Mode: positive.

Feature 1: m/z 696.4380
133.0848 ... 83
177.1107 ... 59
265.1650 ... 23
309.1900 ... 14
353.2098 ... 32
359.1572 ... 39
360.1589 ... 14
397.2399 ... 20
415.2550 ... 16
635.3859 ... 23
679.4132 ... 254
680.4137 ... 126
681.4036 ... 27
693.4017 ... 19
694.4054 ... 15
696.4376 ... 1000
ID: [M+NH4]+ of C30H62O16; best candidate, uncertain: HO-PEG15-OH, OCCOCCOCCOCCOCCOCCOCCOCCOCCOCCOCCOCCOCCOCCOCCO. Class: Organooxygen compounds. (p = 0.59). It comes off at 260 s.
Peak formulas, by exact mass: 133.0848 C6H13O3+; 265.1650 C12H25O6+; 309.1900 C14H29O7+; 353.2098 C23H29O3+; 359.1572 C16H25NO8+•; 415.2550 C18H39O10+; 635.3859 C28H59O15+ (loss of C2H7NO); 679.4132 C30H63O16+ (loss of NH3); 696.4376 precursor
Candidates for C30H62O16 [M+NH4]+, with the chance of each: 0.59 HO-PEG15-OH, OCCOCCOCCOCCOCCOCCOCCOCCOCCOCCOCCOCCOCCOCCOCCO; 0.03 CCOC(O)COCCOCCOCCOCCOCCOCCOCCOCCOCCOCCOCCOCCOCCO; 0.38 not listed

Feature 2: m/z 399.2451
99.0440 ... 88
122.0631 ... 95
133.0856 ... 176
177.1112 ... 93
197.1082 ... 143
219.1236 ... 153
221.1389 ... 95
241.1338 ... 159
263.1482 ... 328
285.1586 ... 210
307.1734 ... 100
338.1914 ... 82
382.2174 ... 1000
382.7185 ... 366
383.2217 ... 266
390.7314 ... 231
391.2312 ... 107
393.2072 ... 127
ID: Precursor loses NH3 to 382.2174. It comes off at 264 s.

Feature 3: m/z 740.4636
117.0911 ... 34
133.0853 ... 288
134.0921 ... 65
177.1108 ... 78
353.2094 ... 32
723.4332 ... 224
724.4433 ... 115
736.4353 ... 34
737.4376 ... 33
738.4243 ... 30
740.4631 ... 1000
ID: [M+NH4]+ of C32H66O17; best candidate, uncertain: HO-PEG16-OH, OCCOCCOCCOCCOCCOCCOCCOCCOCCOCCOCCOCCOCCOCCOCCOCCO. Class: Organooxygen compounds. (p = 0.53). It comes off at 265 s.
Peak formulas, by exact mass: 117.0911 C6H13O2+; 133.0853 C6H13O3+; 353.2094 C23H29O3+; 723.4332 C32H67O17+ (loss of NH3); 740.4631 precursor
Candidates for C32H66O17 [M+NH4]+, with the chance of each: 0.53 HO-PEG16-OH, OCCOCCOCCOCCOCCOCCOCCOCCOCCOCCOCCOCCOCCOCCOCCOCCO; 0.47 not listed

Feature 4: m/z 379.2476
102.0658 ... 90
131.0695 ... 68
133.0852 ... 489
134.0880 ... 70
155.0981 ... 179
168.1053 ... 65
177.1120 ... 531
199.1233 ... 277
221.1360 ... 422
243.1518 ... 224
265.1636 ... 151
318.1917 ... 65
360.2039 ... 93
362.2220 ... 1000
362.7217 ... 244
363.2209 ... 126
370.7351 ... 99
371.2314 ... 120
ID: Formula candidates: C21H32N4NaO+ (52% of fragment height). Precursor loses NH3 to 362.2220. It comes off at 265 s.

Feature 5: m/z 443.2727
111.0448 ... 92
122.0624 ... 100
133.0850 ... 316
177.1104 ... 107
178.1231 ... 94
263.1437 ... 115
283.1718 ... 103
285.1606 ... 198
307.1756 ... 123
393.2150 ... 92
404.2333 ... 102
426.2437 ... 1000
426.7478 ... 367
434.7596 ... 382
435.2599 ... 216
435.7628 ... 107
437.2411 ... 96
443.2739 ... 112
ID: Precursor loses NH3 to 426.2437. Low-mass fragments fit 111.0448 C6H7O2+. It comes off at 271 s.

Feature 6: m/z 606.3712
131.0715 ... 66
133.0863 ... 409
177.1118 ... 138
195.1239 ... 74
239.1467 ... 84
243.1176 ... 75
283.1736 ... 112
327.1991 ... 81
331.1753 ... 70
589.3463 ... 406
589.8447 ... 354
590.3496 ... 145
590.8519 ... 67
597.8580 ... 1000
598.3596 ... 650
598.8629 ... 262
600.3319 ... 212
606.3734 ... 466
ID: Precursor loses NH3 to 589.3463. Low-mass fragments fit 133.0863 C6H13O3+. Often a marker: 133.0863 (polyethylene glycol unit); isomers are possible. It comes off at 272 s.

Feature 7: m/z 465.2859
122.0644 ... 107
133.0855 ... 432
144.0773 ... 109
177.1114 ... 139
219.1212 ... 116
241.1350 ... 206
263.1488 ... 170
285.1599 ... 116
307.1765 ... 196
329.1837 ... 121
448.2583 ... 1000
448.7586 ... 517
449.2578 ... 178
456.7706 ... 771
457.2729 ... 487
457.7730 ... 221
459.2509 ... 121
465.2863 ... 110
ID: Precursor loses NH3 to 448.2583. It comes off at 272 s.

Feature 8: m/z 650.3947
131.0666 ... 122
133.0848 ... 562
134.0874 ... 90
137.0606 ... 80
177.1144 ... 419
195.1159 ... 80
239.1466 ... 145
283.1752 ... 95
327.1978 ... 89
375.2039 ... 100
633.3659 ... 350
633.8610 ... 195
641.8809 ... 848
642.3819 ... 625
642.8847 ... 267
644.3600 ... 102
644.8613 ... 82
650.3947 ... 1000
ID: Precursor loses NH3 to 633.3659. Low-mass fragments fit 137.0606 C8H9O2+. It comes off at 276 s.

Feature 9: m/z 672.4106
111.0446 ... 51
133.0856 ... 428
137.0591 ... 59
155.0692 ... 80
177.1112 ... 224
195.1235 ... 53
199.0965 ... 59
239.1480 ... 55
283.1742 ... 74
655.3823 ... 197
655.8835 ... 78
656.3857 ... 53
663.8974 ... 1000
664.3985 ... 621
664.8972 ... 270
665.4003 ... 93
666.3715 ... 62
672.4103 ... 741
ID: Precursor loses NH3 to 655.3823. Low-mass fragments fit 111.0446 C6H7O2+. It comes off at 283 s.

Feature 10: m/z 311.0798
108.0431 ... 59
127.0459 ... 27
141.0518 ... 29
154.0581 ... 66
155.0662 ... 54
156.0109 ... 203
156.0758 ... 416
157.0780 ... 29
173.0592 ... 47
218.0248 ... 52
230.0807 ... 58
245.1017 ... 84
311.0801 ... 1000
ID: Likely Sulfadimethoxine, COc1cc(NS(=O)(=O)c2ccc(N)cc2)nc(OC)n1 (C12H14N4O4S, [M+H]+). Class: Benzene and substituted derivatives. (p = 0.77). It comes off at 295 s.
Peak formulas, by exact mass: 156.0109 C6H6NO2S+; 156.0758 C6H10N3O2+; 218.0248 C9H6N4OS+•; 230.0807 C11H10N4O2+•; 245.1017 C12H13N4O2+ (loss of H2O2S); 311.0801 precursor
Candidates for C12H14N4O4S [M+H]+, with the chance of each: 0.77 Sulfadimethoxine, COc1cc(NS(=O)(=O)c2ccc(N)cc2)nc(OC)n1; 0.09 sulphamoprine, COc1cc(OC)nc(NS(=O)(=O)c2ccc(N)cc2)n1; 0.05 Sulfadoxine, COc1ncnc(NS(=O)(=O)c2ccc(N)cc2)c1OC; 0.09 not listed

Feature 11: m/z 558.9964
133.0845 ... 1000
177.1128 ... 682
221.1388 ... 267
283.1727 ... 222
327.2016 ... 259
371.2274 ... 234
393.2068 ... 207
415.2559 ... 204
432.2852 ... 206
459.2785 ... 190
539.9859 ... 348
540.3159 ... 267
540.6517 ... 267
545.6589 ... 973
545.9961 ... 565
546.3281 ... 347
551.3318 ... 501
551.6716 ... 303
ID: No annotation. It comes off at 300 s.

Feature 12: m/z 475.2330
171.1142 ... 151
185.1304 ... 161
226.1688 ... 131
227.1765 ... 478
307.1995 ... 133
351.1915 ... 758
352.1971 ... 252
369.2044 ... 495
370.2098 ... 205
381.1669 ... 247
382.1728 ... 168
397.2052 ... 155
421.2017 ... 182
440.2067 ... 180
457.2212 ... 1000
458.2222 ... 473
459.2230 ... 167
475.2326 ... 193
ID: Tentative composition C26H35O8+. This scan alone may not settle the call. Much of the strong signal is not assigned to this ion. It comes off at 328 s.

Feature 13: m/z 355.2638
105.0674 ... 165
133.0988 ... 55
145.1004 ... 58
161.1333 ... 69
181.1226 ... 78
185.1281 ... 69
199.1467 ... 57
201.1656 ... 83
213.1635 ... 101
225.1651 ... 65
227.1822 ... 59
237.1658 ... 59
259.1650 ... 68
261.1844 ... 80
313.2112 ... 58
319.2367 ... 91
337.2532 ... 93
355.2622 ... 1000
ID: Ion formula C24H35O2+; adduct and structure open. May be an in-source fragment. It comes off at 338 s.

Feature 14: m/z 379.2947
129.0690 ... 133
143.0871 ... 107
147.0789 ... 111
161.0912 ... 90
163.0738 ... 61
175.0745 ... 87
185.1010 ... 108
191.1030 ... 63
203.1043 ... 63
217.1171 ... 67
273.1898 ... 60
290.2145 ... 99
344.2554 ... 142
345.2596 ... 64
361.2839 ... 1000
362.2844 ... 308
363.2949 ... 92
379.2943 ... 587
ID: Precursor loses H2O to 361.2839, H2O + NH3 to 344.2554. Low-mass fragments fit 161.0912 C6H13N2O3+. It comes off at 357 s.

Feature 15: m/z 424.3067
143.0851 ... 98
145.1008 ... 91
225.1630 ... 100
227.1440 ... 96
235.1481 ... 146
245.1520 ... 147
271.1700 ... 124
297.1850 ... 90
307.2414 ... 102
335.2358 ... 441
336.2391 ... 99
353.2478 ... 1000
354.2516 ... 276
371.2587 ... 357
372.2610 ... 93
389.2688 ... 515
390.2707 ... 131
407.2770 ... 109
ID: [M+NH4]+ of C24H38O5; probably 3-alpha-7-beta-12-keto, CC(CCC(=O)O)C1CCC2C3C(O)CC4CC(O)CCC4(C)C3CC(=O)C12C or a near isomer. Class: Steroids and steroid derivatives. (p = 0.88). It comes off at 361 s.
Peak formulas, by exact mass: 143.0851 C11H11+; 145.1008 C11H13+; 225.1630 C17H21+; 227.1440 C16H19O+; 307.2414 C23H31+; 335.2358 C24H31O+ (loss of H11NO4); 353.2478 C24H33O2+ (loss of H9NO3); 371.2587 C24H35O3+ (loss of 2 H2O + NH3); 389.2688 C24H37O4+ (loss of H2O + NH3); 407.2770 C24H39O5+ (loss of NH3)
Candidates for C24H38O5 [M+NH4]+, with the chance of each: 0.48 3-alpha-7-beta-12-keto, CC(CCC(=O)O)C1CCC2C3C(O)CC4CC(O)CCC4(C)C3CC(=O)C12C; 0.03 3alpha,12beta-Dihydroxy-11-oxo-5beta-cholan-24-oic Acid, CC(CCC(=O)O)C1CCC2C3CCC4CC(O)CCC4(C)C3C(=O)C(O)C12C; 0.49 not listed

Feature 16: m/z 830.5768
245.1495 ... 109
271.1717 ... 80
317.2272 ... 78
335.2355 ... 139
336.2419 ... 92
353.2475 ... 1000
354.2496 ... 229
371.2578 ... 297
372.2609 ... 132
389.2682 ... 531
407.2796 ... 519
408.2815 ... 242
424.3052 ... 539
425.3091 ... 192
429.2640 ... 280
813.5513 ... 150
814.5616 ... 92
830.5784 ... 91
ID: [2M+NH4]+ of C24H38O5; probably 3-alpha-7-beta-12-keto, CC(CCC(=O)O)C1CCC2C3C(O)CC4CC(O)CCC4(C)C3CC(=O)C12C or a near isomer. Class: Steroids and steroid derivatives. Another ion of the same compound would help confirm this. (p = 0.82). It comes off at 362 s.
Peak formulas, by exact mass: 317.2272 C24H29+; 335.2355 C24H31O+; 353.2475 C24H33O2+; 371.2578 C24H35O3+; 389.2682 C24H37O4+; 407.2796 C24H39O5+; 424.3052 C24H42NO5+; 429.2640 C26H37O5+; 813.5513 C48H77O10+ (loss of NH3); 830.5784 precursor

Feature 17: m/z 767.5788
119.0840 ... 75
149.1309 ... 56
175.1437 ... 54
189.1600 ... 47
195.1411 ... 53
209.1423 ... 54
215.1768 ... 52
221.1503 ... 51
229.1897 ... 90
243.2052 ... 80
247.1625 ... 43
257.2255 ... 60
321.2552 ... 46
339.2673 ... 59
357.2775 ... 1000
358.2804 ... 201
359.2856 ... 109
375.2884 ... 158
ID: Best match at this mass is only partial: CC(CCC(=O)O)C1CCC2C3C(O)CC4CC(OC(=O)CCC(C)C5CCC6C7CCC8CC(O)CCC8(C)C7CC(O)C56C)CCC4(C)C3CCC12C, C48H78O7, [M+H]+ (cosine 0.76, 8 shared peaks). It comes off at 397 s.

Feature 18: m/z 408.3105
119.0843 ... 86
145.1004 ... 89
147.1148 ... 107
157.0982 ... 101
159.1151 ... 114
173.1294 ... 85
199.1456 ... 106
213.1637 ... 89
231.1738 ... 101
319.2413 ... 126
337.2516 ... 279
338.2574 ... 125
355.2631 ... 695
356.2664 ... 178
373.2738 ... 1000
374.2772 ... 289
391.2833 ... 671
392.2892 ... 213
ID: [M+NH4]+ of C24H38O4; probably 3a,7k-chenodeoxy-cholic-acid, CC(CCC(=O)O)C1CCC2C3C(=O)CC4CC(O)CCC4(C)C3CCC12C or a near isomer. Class: Steroids and steroid derivatives. (p = 0.83). It comes off at 414 s.
Peak formulas, by exact mass: 119.0843 C9H11+; 145.1004 C11H13+; 213.1637 C16H21+; 231.1738 C16H23O+; 319.2413 C24H31+ (loss of H11NO4); 337.2516 C24H33O+ (loss of H9NO3); 355.2631 C24H35O2+ (loss of 2 H2O + NH3); 373.2738 C24H37O3+ (loss of H2O + NH3); 391.2833 C24H39O4+ (loss of NH3)
Candidates for C24H38O4 [M+NH4]+, with the chance of each: 0.47 3a,7k-chenodeoxy-cholic-acid, CC(CCC(=O)O)C1CCC2C3C(=O)CC4CC(O)CCC4(C)C3CCC12C; 0.16 CC(CCC(=O)O)C1CCC2C3CC(=O)C4CC(O)CCC4(C)C3CCC12C; 0.15 3beta-Hydroxy-11-oxo-5beta-cholan-24-oic Acid, CC(CCC(=O)O)C1CCC2C3CCC4CC(O)CCC4(C)C3C(=O)CC12C; 0.08 12alpha-hydroxy-3-oxo-5beta-cholan-24-oate, CC(CCC(=O)O)C1CCC2C3CCC4CC(=O)CCC4(C)C3CC(O)C12C; 0.14 not listed

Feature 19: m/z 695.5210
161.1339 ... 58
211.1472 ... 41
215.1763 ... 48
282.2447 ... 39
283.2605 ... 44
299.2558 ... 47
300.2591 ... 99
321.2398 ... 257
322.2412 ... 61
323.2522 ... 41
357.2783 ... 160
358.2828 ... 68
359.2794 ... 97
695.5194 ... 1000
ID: Tentatively CCCCCCCCC=CCCCCCCCC(=O)OC1CCC2(C)C(C1)CC(O)C1C2CC(O)C2(C)C(C(C)CCC(=O)O)CCC12 or a related isomer (C42H72O6, [M+Na]+). Another ion of the same compound would help confirm this. (p = 0.55). It comes off at 720 s.
Peak formulas, by exact mass: 211.1472 C16H19+; 299.2558 C18H35O3+; 359.2794 C20H39O5+; 695.5194 precursor

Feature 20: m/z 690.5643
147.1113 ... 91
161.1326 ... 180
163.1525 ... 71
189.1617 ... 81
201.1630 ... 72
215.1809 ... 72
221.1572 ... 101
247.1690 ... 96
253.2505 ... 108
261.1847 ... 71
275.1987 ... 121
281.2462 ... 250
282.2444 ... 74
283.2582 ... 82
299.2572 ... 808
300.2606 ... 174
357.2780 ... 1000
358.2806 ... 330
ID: Low-mass fragments fit 161.1326 C12H17+. It comes off at 722 s.

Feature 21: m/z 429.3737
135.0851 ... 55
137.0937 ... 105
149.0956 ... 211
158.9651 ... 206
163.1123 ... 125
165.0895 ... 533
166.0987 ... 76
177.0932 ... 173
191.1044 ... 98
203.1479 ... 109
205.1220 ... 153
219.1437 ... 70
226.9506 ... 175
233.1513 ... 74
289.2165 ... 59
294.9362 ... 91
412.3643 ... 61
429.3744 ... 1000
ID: Ion formula C29H49O2+; adduct and structure open. It comes off at 765 s.

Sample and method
Species: Homo sapiens
Acquired on: maXis
Study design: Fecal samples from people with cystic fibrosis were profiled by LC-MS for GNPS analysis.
This injection: material: feces; clinical group: cystic fibrosis
Project: CF Fecal study
